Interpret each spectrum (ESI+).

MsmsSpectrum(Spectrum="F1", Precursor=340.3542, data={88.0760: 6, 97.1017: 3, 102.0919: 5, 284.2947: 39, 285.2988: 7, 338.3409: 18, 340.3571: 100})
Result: Likely formula C22H45NO ([M+H]+, ion C22H46NO+). Class: Fatty Acyls. Retention 1087 s.
Peak formulas, by exact mass: 340.3571: C22H46NO+ precursor | 284.2947: C18H38NO+ (loss of C4H8) | 102.0919: C5H12NO+ | 97.1017: C7H13+ | 88.0760: C4H10NO+
Ranked candidates for C22H45NO [M+H]+: N-butyloctadecanamide, CCCCCCCCCCCCCCCCCC(=O)NCCCC, p=23% | other, p=77%

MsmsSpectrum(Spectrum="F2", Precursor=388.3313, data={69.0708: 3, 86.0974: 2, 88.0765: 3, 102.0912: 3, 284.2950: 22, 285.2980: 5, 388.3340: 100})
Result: Likely formula C23H46ClNO ([M+H]+, ion C23H47ClNO+). Class: Fatty Acyls. A better scan would help confirm this. Retention 1085 s.
Peak formulas, by exact mass: 388.3340: C23H47ClNO+ precursor | 284.2950: C18H38NO+ (loss of C5H9Cl) | 102.0912: C5H12NO+ | 88.0765: C4H10NO+ | 86.0974: C5H12N+ | 69.0708: C5H9+
Ranked candidates for C23H46ClNO [M+H]+: CCCCCCCCCCCCCCCCCC(=O)NCCCCCCl (in silico), p=20% | other, p=80%

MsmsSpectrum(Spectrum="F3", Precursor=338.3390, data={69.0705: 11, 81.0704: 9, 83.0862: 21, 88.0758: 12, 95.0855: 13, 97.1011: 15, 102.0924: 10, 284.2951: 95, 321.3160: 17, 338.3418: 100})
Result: Tentative composition C22H44NO+. Retention 1085 s.
Peak formulas, by exact mass: 338.3418: C22H44NO+ precursor | 321.3160: C22H41O+ (loss of NH3) | 284.2951: C18H38NO+ (loss of C4H6) | 102.0924: C5H12NO+ | 97.1011: C7H13+ | 95.0855: C7H11+ | 88.0758: C4H10NO+ | 83.0862: C6H11+ | 81.0704: C6H9+ | 69.0705: C5H9+

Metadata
Organism or sample type: Burkholderia
Instrument: impact
Medium: LB
Extract: ethyl acetate
Time: 48 h
Project: Burkholderia trimethoprim LB
MassIVE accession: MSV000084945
